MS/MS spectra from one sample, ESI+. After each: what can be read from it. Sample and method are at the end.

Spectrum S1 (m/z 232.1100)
81.0702:5[C6H9+] 85.0650:5[C5H9O+] 93.0702:5[C7H9+] 95.0493:4[C6H7O+] 95.0859:4 97.0649:9[C6H9O+] 97.1012:13[C7H13+] 100.0758:7[C5H10NO+] 101.0239:5 105.0467:6[C5H10Cl+] 107.0859:5[C8H11+] 109.1014:4 114.0915:6[C6H12NO+] 119.0858:9[C9H11+] 121.0649:4 122.0732:15[C5H13ClN+] 124.1210:4 133.1016:6[C10H13+ loss of CH6ClNO2] 137.0963:8[C9H13O+ loss of C2H6ClNO] 139.0752:5[C8H11O2+ loss of C3H8ClN] 151.1119:8[C10H15O+ loss of CH4ClNO] 153.0910:4[C9H13O2+ loss of C2H6ClN] 155.0698:3 155.1069:3 161.0963:5 165.0909:5 169.1234:3 174.1280:47 179.1067:21 183.1021:6 186.1052:5[C10H17ClN+ loss of CH2O2] 197.1168:13 204.1153:100[C10H19ClNO+ loss of CO] 208.9549:4 214.1608:4 232.1104:31[precursor]
What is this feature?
Likely formula C11H20ClNO3 ([M+H-H2O]+, ion C11H19ClNO2+). A better scan would help confirm this. Retention time: 297 s.
Structure candidates, most likely first: O=C(O)CCCCC(=O)NCCCCCCl as [M+H-H2O]+ (in silico): 0.12 | 1-(5-chloropentyl)azepane-2,7-dione, O=C1CCCCC(=O)N1CCCCCCl as [M+H]+: 0.04 | not listed: 0.84

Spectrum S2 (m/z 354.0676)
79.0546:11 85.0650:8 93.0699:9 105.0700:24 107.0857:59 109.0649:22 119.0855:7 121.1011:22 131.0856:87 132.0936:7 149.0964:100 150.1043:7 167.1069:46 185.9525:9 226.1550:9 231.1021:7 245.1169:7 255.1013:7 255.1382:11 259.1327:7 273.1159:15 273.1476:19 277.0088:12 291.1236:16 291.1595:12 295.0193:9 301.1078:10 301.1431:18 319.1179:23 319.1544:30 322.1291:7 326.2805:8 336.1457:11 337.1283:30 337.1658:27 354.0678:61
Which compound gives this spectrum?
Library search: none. Candidate ion formulas, none certain: C15H17ClN3O3S+ (score 0.40, explains 54%). Small ions: 149.0964 C10H13O+, 131.0856 C10H11+, 121.1011 C9H13+, 119.0855 C9H11+, 109.0649 C7H9O+, 107.0857 C8H11+, 105.0700 C8H9+, 93.0699 C7H9+, 85.0650 C5H9O+, 79.0546 C6H7+. Retention time: 305 s.

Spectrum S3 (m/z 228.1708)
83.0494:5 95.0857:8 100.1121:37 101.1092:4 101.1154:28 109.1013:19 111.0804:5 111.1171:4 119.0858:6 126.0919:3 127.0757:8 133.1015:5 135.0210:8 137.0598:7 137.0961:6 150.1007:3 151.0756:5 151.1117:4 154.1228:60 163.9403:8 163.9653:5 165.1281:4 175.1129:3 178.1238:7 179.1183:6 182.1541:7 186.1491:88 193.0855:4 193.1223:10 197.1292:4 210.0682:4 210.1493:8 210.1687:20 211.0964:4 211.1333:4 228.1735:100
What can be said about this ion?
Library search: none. Candidate ion formulas, none certain: C11H22N3O2+ (score 0.16, explains 61%). Small ions: 154.1228 C9H16NO+, 137.0961 C9H13O+, 133.1015 C10H13+, 127.0757 C7H11O2+, 119.0858 C9H11+, 111.0804 C7H11O+, 109.1013 C8H13+, 100.1121 C6H14N+, 95.0857 C7H11+, 83.0494 C5H7O+. Retention time: 325 s.

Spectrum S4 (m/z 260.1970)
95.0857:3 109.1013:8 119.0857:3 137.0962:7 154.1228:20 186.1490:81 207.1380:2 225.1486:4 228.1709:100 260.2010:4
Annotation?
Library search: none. Candidate ion formulas, none certain: C12H26N3O3+ (score 0.51, explains 81%). Top candidate: [M+H]+ of C12H25N3O3. Assuming C12H26N3O3+: peaks explained: 228.1709 C11H22N3O2+, 186.1490 C10H20NO2+, 154.1228 C9H16NO+, 137.0962 C9H13O+, 109.1013 C8H13+. Neutral losses: CH4O to 228.1709. Retention time: 324 s.

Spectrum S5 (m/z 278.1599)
83.0492:3 89.0599:4 101.0597:3 111.0441:7[C6H7O2+] 113.0599:4 115.0390:6[C5H7O3+] 129.0546:2 155.0704:58 173.0810:34[C8H13O4+] 217.1072:8[C10H17O5+ loss of C2H7NO] 225.1121:5[C12H17O4+ loss of 2 H2O + NH3] 243.1230:3 260.1282:3 261.1335:100[C12H21O6+ loss of NH3]
What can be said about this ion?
Tentatively 1,4,7,10-tetraoxacyclohexadecane-11,16-dione, O=C1CCCCC(=O)OCCOCCOCCO1 (C12H20O6, [M+NH4]+). Retention time: 313 s.
Structure candidates for C12H20O6 [M+NH4]+, most likely first: 1,4,7,10-tetraoxacyclohexadecane-11,16-dione, O=C1CCCCC(=O)OCCOCCOCCO1: 0.59 | not listed: 0.41

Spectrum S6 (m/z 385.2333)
95.0492:18[C6H7O+] 96.0810:31[C6H10N+] 97.0649:11[C6H9O+] 100.0757:68[C5H10NO+] 109.0651:12[C7H9O+] 111.0441:16[C6H7O2+] 112.0759:39[C6H10NO+] 114.0916:62[C6H12NO+] 119.0855:13[C9H11+] 128.0705:13[C6H10NO2+] 129.0910:22[C7H13O2+] 140.1068:10[C8H14NO+] 145.1013:11[C11H13+] 173.0961:14[C12H13O+] 191.0703:11[C11H11O3+] 206.1171:30[C12H16NO2+] 222.1132:23[C12H16NO3+] 224.1282:55[C12H18NO3+] 228.1228:10[C11H18NO4+] 228.1600:14[C12H22NO3+] 229.1236:11 240.1234:100[C12H18NO4+] 256.1548:60[C13H22NO4+] 303.1589:11[C18H23O4+ loss of CH10N2O2] 304.1232:15 304.1621:15 321.1342:16 322.1349:11 332.1197:15 332.1577:16 349.1663:11 350.1311:26 350.1674:27 368.1379:27 368.1796:11 385.2325:82[precursor]
Which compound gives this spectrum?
Likely formula C19H32N2O6 ([M+H]+, ion C19H33N2O6+). Retention time: 313 s.

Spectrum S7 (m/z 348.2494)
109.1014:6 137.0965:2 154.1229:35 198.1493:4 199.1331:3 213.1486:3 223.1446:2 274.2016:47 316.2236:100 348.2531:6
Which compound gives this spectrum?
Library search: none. Candidate ion formulas, none certain: C16H34N3O5+ (score 0.49, explains 84%). Neutral losses: CH4O to 316.2236. Small ions: 154.1229 C9H16NO+, 109.1014 C8H13+. Retention time: 331 s.

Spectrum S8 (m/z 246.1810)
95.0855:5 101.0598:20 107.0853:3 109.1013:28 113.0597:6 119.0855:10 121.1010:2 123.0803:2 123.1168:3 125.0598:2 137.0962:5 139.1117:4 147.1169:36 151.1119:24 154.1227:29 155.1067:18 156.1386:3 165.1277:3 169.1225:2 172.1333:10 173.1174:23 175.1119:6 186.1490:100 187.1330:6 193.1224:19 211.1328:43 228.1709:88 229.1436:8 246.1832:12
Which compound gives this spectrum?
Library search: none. No formula scored well. Neutral losses: H2O to 228.1709. Small ions: 173.1174 C9H17O3+, 172.1333 C9H18NO2+, 155.1067 C9H15O2+, 154.1227 C9H16NO+, 151.1119 C10H15O+, 137.0962 C9H13O+, 113.0597 C6H9O2+, 109.1013 C8H13+, 101.0598 C5H9O2+. Retention time: 285 s.

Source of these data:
Source given for the study: environmental samples
Instrument: Q Exactive
Sample: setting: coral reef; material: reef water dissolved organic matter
Study: Moorea2021 Diel PearlJam Recharge
